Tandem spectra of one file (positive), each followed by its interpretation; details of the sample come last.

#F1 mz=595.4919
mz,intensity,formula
67.0545,593,C5H7+
69.0702,268,C5H9+
81.0700,920,C6H9+
93.0700,235,C7H9+
95.0854,999,C7H11+
109.1011,494,C8H13+
121.1009,357,C9H13+
123.1168,278,C9H15+
135.1165,364,C10H15+
279.2314,270,C18H31O2+
Call: Best ion formula, uncertain: C36H67O6+. Retention time: 7.5 min.

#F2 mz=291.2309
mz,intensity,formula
81.0699,326,C6H9+
93.0698,428,C7H9+
95.0853,294,C7H11+
107.0853,340,C8H11+
109.1009,164,C8H13+
121.1005,518,C9H13+
135.1167,630,C10H15+
149.1325,390,C11H17+
251.0465,999,
291.2312,681,precursor
Call: Ion formula C19H31O2+; adduct and structure open. (p = 0.99). Retention time: 7.5 min.

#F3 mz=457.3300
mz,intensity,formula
69.0701,223,C5H9+
81.0699,708,C6H9+
95.0856,682,C7H11+
109.0645,229,C7H9O+
109.1014,241,C8H13+
115.0365,999,
123.1163,259,C9H15+
135.0439,975,C8H7O2+
135.1169,271,C10H15+
163.1472,266,C12H19+
Call: Best ion formula, uncertain: C29H45O4+. (p = 0.62). Retention time: 7.6 min.

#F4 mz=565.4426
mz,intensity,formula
108.9305,12,
293.2082,196,C16H30NaO3+
295.2236,111,C16H32NaO3+
401.9509,12,
565.4427,999,precursor
Call: Best ion formula, uncertain: C32H62NaO6+. (p = 0.85). Retention time: 8.0 min.
Possible structures for C32H62O6 [M+Na]+ (probability): ditetradecyl (2R,3R)-2,3-dihydroxybutanedioate, CCCCCCCCCCCCCCOC(=O)C(O)C(O)C(=O)OCCCCCCCCCCCCCC, p=42%; something else, p=58%

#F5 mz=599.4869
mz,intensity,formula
67.0544,222,C5H7+
81.0699,407,C6H9+
95.0853,461,C7H11+
97.1011,198,C7H13+
109.1010,371,C8H13+
123.1165,195,C9H15+
135.1164,178,C10H15+
217.1956,187,C16H25+
279.2315,999,C18H31O2+
297.2409,498,C18H33O3+
Call: Best ion formula, uncertain: C35H67O7+. Retention time: 8.0 min.

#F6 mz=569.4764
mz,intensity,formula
69.0701,554,C5H9+
81.0699,500,C6H9+
83.0855,670,C6H11+
95.0854,546,C7H11+
97.1010,999,C7H13+
121.1011,510,C9H13+
135.1165,423,C10H15+
217.1949,615,C16H25+
235.2051,565,C16H27O+
253.2157,593,C16H29O2+
Call: Best ion formula, uncertain: C34H65O6+. (p = 0.85). Retention time: 8.1 min.

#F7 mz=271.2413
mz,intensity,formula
83.0854,62,C6H11+
91.0541,78,C7H7+
93.0696,90,C7H9+
97.1005,65,C7H13+
121.1008,91,C9H13+
131.0858,294,C10H11+
145.1006,104,C11H13+
159.1166,288,C12H15+
173.1324,119,C13H17+
271.2412,999,precursor
Call: Probably FA 20:3, C20H34O2, as [M+H-2H2O]+. (p = 0.75). Retention time: 8.3 min.

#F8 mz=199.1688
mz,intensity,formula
55.0546,301,C4H7+
69.0701,498,C5H9+
74.0965,999,
81.0700,260,C6H9+
83.0855,493,C6H11+
91.0541,278,C7H7+
97.1012,266,C7H13+
100.0757,343,
117.9594,430,
163.1481,343,C12H19+
Call: Ion formula C12H23O2+; adduct and structure open. (p = 1.00). Retention time: 8.4 min.

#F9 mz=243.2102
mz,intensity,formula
91.0543,67,C7H7+
121.1012,95,C9H13+
133.1004,72,C10H13+
145.1009,88,C11H13+
147.1167,237,C11H15+
161.1326,128,C12H17+
173.1328,101,C13H17+
184.8894,76,
187.1488,76,C14H19+
243.2097,999,precursor
Call: Best ion formula, uncertain: C18H27+. (p = 0.90). Retention time: 8.5 min.

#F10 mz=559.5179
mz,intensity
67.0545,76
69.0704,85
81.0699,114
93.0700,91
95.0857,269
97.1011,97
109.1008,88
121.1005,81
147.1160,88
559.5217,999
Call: Low-mass fragments fit 147.1160 C11H15+, 121.1005 C9H13+, 109.1008 C8H13+, 97.1011 C7H13+, 95.0857 C7H11+, 93.0700 C7H9+, 81.0699 C6H9+, 69.0704 C5H9+, 67.0545 C5H7+. Retention time: 8.6 min.

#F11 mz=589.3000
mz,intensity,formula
288.1457,145,C16H20N2O3+•
301.1539,999,C17H21N2O3+
302.1587,125,
Call: Tentatively CCC1=C(C)C(=O)NC1=Cc1[nH]c(Cc2[nH]c(CC3=NC(=O)C(C)=C3CC)c(CCC(=O)O)c2C)c(C)c1CCC(=O)O or a related isomer (C33H40N4O6, [M+H]+). Likely class: Tetrapyrroles and derivatives. (p = 0.50). Retention time: 9.0 min.
Possible structures for C33H40N4O6 [M+H]+ (probability): CCC1=C(C)C(=Cc2[nH]c(Cc3[nH]c(C=C4NC(=O)C(CC)=C4C)c(C)c3CCC(=O)O)c(CCC(=O)O)c2C)NC1=O, p=25%; CCC1=C(C)C(=Cc2[nH]c(Cc3[nH]c(C=C4NC(=O)C(C)=C4CC)c(C)c3CCC(=O)O)c(CCC(=O)O)c2C)NC1=O, p=20%; CCC1=C(C)C(=O)N=C1Cc1[nH]c(Cc2[nH]c(CC3=NC(=O)C(C)=C3CC)c(C)c2CCC(=O)O)c(CCC(=O)O)c1C, p=6%; CCC1=C(C)C(=O)NC1=Cc1[nH]c(Cc2[nH]c(CC3=NC(=O)C(C)=C3CC)c(CCC(=O)O)c2C)c(C)c1CCC(=O)O, p=4%; something else, p=45%

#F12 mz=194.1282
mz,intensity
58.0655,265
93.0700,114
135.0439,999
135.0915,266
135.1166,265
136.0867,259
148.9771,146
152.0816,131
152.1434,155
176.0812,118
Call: Best ion formula, uncertain: C10H16N3O+. Retention time: 11.8 min.

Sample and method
Organism: Mus musculus
Mass spectrometer: Q Exactive
Study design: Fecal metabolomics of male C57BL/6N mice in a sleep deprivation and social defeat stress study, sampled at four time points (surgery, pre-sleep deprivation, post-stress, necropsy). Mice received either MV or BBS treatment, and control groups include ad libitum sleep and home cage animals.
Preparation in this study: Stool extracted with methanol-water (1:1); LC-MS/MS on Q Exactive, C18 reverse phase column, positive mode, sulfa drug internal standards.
Material: stool
Latitude and longitude as deposited: 42.06 N, 87.67 W
Method: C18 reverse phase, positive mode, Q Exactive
Treatment: MV
Extract: methanol-water (1:1)
Time: pre sleep deprivation
Strain: C57BL/6N
Sleep: ad libitum
Study: ONR Primary - Stool
Accession: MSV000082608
